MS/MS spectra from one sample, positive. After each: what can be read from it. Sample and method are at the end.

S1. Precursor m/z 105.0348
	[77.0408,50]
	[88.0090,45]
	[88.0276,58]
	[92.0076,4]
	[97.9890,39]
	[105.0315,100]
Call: Neutral losses: NH3 to 88.0090, CO to 77.0408. RT 1.3 min.

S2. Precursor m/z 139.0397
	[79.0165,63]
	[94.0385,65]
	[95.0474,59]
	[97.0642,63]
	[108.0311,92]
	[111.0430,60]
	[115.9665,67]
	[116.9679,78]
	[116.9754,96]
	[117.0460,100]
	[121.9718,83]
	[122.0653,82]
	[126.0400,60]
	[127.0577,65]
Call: No confident match or formula. RT 1.7 min.

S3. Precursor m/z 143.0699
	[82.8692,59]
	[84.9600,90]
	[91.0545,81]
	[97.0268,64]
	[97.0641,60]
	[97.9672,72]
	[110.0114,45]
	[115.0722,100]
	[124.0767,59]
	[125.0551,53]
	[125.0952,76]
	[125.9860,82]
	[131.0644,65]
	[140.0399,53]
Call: Tentative composition C7H11O3+. Much of the strong signal is not assigned to this ion. RT 2.2 min.

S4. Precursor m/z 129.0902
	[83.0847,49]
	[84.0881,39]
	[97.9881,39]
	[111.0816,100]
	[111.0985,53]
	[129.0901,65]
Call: Tentative composition C7H13O2+. (p = 0.68). RT 2.3 min.
Fragment ions: 83.0847 C6H11+ loss of CH2O2; 111.0816 C7H11O+ loss of H2O; 129.0901 precursor
Candidates for C7H12O2 [M+H]+, with the chance of each: 5-propyloxolan-2-one, CCCC1CCC(=O)O1, p=0.26; not listed, p=0.74

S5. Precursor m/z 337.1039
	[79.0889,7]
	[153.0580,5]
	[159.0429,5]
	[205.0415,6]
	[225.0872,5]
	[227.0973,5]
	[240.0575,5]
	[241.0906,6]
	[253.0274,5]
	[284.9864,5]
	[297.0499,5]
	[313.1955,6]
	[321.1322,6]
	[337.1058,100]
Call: Tentative composition C18H18NaO5+. Another ion of the same compound would help confirm this. RT 2.5 min.

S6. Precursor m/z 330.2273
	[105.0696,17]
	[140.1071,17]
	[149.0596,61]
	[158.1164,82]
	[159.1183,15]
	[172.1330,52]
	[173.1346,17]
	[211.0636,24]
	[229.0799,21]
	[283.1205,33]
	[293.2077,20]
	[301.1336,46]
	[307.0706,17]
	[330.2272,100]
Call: Tentative composition C17H32NO5+. RT 3.1 min.

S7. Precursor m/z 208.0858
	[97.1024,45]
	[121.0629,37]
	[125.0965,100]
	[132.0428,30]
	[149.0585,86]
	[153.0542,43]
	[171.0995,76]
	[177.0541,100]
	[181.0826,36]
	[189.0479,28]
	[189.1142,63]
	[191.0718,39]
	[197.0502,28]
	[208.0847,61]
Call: Unknown. RT 3.2 min.

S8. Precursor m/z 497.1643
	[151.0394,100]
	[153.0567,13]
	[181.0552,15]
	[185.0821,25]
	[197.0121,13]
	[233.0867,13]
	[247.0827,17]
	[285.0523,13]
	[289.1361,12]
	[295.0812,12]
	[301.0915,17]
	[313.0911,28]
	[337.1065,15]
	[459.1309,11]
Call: Tentative composition C23H29O12+. (p = 0.57). RT 3.4 min.
Fragment ions: 151.0394 C8H7O3+; 185.0821 C9H13O4+; 247.0827 C10H15O7+; 295.0812 C14H15O7+; 301.0915 C13H17O8+; 313.0911 C14H17O8+; 337.1065 C20H17O5+
Candidates for C23H28O12 [M+H]+, with the chance of each: COc1cc(C(=O)OCC2OC(Oc3cc(OC)c(OC)c(OC)c3)C(O)C(O)C2O)ccc1O, p=0.12; not listed, p=0.88

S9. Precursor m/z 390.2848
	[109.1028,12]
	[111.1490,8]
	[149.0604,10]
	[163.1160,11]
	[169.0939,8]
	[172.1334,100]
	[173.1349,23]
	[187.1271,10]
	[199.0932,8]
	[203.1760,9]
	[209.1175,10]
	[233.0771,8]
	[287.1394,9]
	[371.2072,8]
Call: Fragments with one fitting formula: 109.1028 C8H13+. RT 3.6 min.

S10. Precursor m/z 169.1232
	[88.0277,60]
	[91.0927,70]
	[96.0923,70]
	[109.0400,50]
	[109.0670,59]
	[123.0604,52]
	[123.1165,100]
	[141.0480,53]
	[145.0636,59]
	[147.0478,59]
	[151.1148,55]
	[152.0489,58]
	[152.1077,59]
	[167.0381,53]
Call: The ion is C10H17O2+. Much of the strong signal is not assigned to this ion. RT 3.7 min.

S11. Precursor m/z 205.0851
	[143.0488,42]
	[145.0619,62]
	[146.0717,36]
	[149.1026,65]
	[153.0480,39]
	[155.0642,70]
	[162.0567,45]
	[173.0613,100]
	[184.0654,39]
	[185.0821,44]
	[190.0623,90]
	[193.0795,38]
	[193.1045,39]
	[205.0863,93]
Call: Tentative composition C12H13O3+. May be an in-source fragment. Much of the strong signal is not assigned to this ion. RT 3.7 min.

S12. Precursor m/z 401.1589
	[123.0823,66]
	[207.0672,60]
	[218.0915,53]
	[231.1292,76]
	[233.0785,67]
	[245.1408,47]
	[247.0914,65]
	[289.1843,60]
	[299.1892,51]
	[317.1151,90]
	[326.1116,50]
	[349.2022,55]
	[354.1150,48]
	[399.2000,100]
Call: Tentative composition C22H25O7+. A better scan would help confirm this. Much of the strong signal is not assigned to this ion. RT 3.8 min.

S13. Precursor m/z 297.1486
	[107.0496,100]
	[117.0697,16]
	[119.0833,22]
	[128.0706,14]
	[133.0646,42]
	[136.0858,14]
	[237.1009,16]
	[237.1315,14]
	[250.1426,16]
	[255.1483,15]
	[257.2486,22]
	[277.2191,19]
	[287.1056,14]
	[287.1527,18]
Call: Tentative composition C19H21O3+. Much of the strong signal is not assigned to this ion. RT 4.5 min.

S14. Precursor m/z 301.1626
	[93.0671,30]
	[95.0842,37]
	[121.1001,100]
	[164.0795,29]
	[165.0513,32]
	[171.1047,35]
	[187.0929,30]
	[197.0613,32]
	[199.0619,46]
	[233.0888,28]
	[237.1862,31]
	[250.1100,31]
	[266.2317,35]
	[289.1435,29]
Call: Neutral losses: C6H12O6 to 121.1001. RT 4.8 min.

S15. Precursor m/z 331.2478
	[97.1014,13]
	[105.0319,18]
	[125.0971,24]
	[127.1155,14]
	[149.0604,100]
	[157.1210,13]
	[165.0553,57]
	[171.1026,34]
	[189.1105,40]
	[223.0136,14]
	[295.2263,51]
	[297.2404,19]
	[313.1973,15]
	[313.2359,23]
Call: Tentative composition C18H35O5+. (p = 0.85). RT 4.8 min.
Fragment ions: 97.1014 C7H13+; 125.0971 C8H13O+; 149.0604 C9H9O2+; 157.1210 C9H17O2+; 171.1026 C9H15O3+; 189.1105 C9H17O4+; 295.2263 C18H31O3+ loss of 2 H2O; 313.2359 C18H33O4+ loss of H2O

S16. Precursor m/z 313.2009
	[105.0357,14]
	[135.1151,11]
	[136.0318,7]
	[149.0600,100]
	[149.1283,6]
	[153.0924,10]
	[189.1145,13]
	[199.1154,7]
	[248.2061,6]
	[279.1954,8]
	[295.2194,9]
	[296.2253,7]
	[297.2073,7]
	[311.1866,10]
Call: Tentative composition C17H29O5+. Another ion of the same compound would help confirm this. (p = 0.68). RT 4.8 min.
Fragment ions: 149.0600 C9H9O2+; 153.0924 C9H13O2+

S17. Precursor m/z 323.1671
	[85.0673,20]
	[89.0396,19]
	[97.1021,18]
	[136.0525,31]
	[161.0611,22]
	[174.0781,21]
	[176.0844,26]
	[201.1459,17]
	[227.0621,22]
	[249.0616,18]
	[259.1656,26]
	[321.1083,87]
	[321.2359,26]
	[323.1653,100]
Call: Fragments with one fitting formula: 97.1021 C7H13+, 89.0396 C7H5+. RT 5.4 min.

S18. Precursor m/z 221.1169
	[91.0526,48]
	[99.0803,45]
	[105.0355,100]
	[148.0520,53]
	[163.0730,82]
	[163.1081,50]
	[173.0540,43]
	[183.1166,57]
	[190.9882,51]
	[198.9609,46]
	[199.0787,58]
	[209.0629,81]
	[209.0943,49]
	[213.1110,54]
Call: Tentative composition C13H17O3+. A better scan would help confirm this. Much of the strong signal is not assigned to this ion. RT 5.4 min.

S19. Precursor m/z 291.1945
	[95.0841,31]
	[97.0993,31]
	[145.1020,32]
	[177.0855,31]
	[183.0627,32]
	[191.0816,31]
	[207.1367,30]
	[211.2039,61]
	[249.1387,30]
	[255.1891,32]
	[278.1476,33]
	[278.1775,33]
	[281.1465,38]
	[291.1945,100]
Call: Tentative composition C18H27O3+. A better scan would help confirm this. Much of the strong signal is not assigned to this ion. RT 5.5 min.

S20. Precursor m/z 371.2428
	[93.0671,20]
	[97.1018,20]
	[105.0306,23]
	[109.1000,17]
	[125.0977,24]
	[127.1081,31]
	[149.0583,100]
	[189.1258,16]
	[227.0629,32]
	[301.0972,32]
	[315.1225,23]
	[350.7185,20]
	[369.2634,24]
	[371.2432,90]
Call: Tentative composition C20H35O6+. Another ion of the same compound would help confirm this. Much of the strong signal is not assigned to this ion. RT 5.7 min.

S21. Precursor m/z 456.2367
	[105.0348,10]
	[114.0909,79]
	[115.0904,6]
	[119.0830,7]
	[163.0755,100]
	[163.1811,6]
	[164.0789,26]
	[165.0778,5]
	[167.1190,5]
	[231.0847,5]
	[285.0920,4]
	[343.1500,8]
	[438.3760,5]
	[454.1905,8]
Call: Tentative composition C26H34NO6+. A better scan would help confirm this. (p = 0.75). RT 6.2 min.
Fragment ions: 105.0348 C7H5O+; 114.0909 C6H12NO+; 163.0755 C10H11O2+; 231.0847 C10H15O6+

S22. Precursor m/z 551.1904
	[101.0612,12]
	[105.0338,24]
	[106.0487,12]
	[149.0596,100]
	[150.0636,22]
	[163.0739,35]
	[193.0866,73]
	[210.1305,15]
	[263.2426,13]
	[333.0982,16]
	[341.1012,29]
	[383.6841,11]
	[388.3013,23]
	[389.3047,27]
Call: Likely formula C30H30O10 ([M+H]+, ion C30H31O10+). A better scan would help confirm this. (p = 0.89). RT 6.3 min.
Fragment ions: 101.0612 C5H9O2+; 105.0338 C7H5O+; 149.0596 C9H9O2+; 193.0866 C11H13O3+; 333.0982 C17H17O7+; 341.1012 C19H17O6+
Candidates for C30H30O10 [M+H]+, with the chance of each: O=C(OCCOCCOC(=O)c1ccccc1C(=O)OCCOCCOC(=O)c1ccccc1)c1ccccc1 (in silico), p=0.18; not listed, p=0.82

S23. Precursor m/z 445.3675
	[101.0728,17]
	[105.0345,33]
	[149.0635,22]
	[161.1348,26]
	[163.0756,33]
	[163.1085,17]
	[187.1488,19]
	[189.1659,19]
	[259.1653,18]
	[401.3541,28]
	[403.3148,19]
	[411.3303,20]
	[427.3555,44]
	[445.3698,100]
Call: Tentative composition C29H49O3+. Much of the strong signal is not assigned to this ion. RT 6.3 min.

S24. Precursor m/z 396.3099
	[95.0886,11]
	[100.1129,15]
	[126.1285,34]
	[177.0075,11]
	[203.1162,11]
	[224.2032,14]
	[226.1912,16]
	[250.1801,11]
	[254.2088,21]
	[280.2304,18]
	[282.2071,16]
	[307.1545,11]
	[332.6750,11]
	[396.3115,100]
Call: Fragments with one fitting formula: 126.1285 C8H16N+, 100.1129 C6H14N+. RT 6.4 min.

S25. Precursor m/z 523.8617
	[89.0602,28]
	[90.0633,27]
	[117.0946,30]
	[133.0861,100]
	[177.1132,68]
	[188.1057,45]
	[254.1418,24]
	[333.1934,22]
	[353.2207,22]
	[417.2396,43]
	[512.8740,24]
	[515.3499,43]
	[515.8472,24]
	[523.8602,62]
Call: Fragments with one fitting formula: 89.0602 C4H9O2+. RT 7.2 min.

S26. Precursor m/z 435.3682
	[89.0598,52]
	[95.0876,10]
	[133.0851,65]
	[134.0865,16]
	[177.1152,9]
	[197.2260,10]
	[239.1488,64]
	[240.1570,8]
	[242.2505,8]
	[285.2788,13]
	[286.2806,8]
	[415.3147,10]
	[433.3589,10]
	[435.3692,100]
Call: Likely formula C24H50O6 ([M+H]+, ion C24H51O6+). (p = 0.76). RT 7.5 min.
Fragment ions: 197.2260 C14H29+; 239.1488 C10H23O6+; 285.2788 C18H37O2+; 435.3692 precursor
Candidates for C24H50O6 [M+H]+, with the chance of each: CCCCCCCCCCCCCCOCCOCCOCCOCCOCCO, p=0.32; CCCCCCCOCCOCCOCCOCCOCCOCCCCCCC, p=0.17; CCCCCCCCOCCOCCOCCOCCOCCOCCCCCC, p=0.09; CCCCCCCCCCOCCOCCOCCOCCOCCOCCCC, p=0.05; not listed, p=0.37

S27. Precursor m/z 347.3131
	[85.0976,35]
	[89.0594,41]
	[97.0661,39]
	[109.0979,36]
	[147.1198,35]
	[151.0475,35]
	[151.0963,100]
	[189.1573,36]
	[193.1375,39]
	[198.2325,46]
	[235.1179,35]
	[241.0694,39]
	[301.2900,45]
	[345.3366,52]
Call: Tentative composition C20H43O4+. A better scan would help confirm this. Much of the strong signal is not assigned to this ion. RT 7.6 min.

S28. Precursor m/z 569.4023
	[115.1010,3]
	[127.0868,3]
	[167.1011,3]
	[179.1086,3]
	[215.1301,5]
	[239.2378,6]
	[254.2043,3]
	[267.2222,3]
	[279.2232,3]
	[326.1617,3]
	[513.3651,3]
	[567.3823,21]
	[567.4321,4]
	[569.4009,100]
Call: Unassigned. RT 7.7 min.

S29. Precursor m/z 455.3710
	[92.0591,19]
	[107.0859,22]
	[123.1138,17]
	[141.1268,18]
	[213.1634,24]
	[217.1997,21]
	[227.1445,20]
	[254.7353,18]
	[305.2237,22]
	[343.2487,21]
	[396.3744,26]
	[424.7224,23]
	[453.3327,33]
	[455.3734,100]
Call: Tentative composition C27H51O5+. Another ion of the same compound would help confirm this. Much of the strong signal is not assigned to this ion. RT 8.0 min.

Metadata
Sample origin: Homo sapiens
MS platform: maXis (Bruker Daltonics maXis series)
Preparation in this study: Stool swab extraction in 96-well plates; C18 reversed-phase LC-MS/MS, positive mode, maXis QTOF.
Material: human stool
Dataset: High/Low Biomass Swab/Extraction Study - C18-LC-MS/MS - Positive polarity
